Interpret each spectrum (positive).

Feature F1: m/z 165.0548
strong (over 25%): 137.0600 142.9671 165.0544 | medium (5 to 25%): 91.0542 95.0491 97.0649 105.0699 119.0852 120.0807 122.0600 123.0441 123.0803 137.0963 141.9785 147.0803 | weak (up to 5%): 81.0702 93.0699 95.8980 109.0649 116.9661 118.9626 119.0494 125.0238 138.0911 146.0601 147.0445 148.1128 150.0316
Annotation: Losses from the precursor: H2O to 147.0445, CO to 137.0600, C2H2O to 123.0441, C2H2O3 to 91.0542. By mass alone: 137.0600 C8H9O2+, 125.0238 C6H5O3+, 123.0441 C7H7O2+, 109.0649 C7H9O+, 105.0699 C8H9+, 95.0491 C6H7O+, 93.0699 C7H9+, 91.0542 C7H7+. Often a marker: 91.0542 (benzyl or tropylium); isomers are possible. No confident formula. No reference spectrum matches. It comes off at 1.6 min.

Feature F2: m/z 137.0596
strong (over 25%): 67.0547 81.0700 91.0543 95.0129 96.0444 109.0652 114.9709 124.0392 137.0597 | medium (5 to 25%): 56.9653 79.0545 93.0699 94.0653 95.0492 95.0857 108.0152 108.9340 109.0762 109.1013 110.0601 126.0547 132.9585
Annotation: Losses from the precursor: CO to 109.0652, C3H6 to 95.0129, CO2 to 93.0699, CH2O2 to 91.0543. Fragments: 109.0652 C7H9O+, 81.0700 C6H9+. C8H9O2+; most likely C8H8O2 as [M+H]+. No structure assigned. It comes off at 1.6 min.

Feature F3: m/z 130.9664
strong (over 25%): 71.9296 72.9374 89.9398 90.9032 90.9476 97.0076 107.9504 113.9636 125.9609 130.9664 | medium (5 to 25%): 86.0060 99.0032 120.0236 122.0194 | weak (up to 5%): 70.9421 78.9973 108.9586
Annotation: Reads as inorganic or metal-containing ion. (p = 0.80). It comes off at 1.7 min.

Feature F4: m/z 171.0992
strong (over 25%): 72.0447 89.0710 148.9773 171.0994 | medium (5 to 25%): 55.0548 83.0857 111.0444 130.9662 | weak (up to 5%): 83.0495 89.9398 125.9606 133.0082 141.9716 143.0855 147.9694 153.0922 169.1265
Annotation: Tentative composition C7H16NaO3+. Another ion of the same compound would help confirm this. It comes off at 1.6 min.

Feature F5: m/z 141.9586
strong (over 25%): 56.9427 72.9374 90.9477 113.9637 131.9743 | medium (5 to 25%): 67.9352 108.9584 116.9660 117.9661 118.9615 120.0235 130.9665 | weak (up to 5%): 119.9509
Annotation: Reads as inorganic or metal-containing ion. (p = 0.80). It comes off at 1.5 min.

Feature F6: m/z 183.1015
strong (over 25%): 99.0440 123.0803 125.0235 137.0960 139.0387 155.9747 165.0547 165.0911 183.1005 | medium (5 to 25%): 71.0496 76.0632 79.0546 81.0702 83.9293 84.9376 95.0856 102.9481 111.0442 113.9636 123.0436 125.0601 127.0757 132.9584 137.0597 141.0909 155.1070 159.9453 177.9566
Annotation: Losses from the precursor: H2O to 165.0911, CH2O2 to 137.0960, C2H6O to 137.0597, C2H4O2 to 123.0803. Main product ions: 139.0387 C7H7O3+, 123.0803 C8H11O+, 99.0440 C5H7O2+. C10H15O3+; most likely C10H14O3 as [M+H]+. No structure assigned. (p = 0.81). It comes off at 1.4 min.

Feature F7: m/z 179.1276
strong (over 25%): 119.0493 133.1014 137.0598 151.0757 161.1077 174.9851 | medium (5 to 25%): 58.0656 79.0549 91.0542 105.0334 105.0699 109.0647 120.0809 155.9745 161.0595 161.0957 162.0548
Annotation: By mass alone: 120.0809 C8H10N+, 58.0656 C3H8N+. Often a marker: 120.0809 (phenylalanine immonium); isomers are possible. No confident formula. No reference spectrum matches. It comes off at 1.5 min.

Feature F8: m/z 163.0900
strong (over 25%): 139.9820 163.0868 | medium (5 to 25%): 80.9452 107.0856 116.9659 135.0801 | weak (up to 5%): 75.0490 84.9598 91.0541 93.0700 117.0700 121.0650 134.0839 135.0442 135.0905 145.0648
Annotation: No confident formula. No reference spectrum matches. It comes off at 1.5 min.

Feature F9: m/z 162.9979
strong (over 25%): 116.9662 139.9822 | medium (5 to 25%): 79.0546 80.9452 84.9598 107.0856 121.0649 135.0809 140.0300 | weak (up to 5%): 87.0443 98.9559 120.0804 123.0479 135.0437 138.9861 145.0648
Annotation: Reads as inorganic or metal-containing ion. (p = 0.80). It comes off at 1.7 min.

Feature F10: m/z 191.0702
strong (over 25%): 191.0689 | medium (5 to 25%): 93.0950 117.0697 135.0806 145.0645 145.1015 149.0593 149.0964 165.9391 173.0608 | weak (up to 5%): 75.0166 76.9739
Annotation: Losses from the precursor: H2O to 173.0608, C2H2O to 149.0593, CH2O2 to 145.0645, C2H2O3 to 117.0697. Assigned ions: 149.0593 C9H9O2+, 117.0697 C9H9+. The ion is C11H11O3+. It comes off at 1.5 min.

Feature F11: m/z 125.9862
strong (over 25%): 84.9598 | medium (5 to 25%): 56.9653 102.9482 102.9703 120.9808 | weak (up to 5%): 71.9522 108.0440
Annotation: Reads as calcium adduct ion (CaC3H4NO2+). (p = 0.65). It comes off at 1.6 min.

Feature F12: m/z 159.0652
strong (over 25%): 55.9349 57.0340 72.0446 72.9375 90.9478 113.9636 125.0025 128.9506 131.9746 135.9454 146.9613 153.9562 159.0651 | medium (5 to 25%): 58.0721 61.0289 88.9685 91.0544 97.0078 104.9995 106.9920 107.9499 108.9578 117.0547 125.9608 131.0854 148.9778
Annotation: Fragments: 117.0547 C5H9O3+, 61.0289 C2H5O2+, 57.0340 C3H5O+. Tentative composition C7H11O4+. Some main peaks are unassigned, so the spectrum may be mixed. It comes off at 1.6 min.

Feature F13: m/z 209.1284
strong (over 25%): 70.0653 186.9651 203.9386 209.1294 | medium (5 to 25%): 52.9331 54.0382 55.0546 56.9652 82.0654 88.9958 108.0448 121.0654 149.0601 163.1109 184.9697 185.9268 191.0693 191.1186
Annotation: Losses from the precursor: H2O to 191.1186. Tentative composition C11H17N2O2+. It comes off at 1.5 min.

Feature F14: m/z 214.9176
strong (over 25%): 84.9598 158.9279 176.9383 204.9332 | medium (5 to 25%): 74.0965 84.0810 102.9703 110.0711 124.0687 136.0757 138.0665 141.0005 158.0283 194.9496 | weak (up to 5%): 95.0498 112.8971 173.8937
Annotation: Reads as inorganic or metal-containing ion. (p = 0.80). It comes off at 1.5 min.

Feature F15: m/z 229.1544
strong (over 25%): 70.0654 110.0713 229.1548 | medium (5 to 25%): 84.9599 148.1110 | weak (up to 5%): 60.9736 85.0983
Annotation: C11H21N2O3+; most likely C11H20N2O3 as [M+H]+. No structure assigned. Likely class: Carboxylic acids and derivatives. A better scan would help confirm this. (p = 0.91). It comes off at 1.5 min.

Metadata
Organism or sample type: Homo sapiens
Mass spectrometer: Q Exactive
Preparation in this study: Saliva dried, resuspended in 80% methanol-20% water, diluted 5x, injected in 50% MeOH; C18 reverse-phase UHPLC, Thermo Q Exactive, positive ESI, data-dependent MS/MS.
Time: 19:00 h
Extract: 80% methanol
Material: saliva
Title: SEED - Saliva Dataset
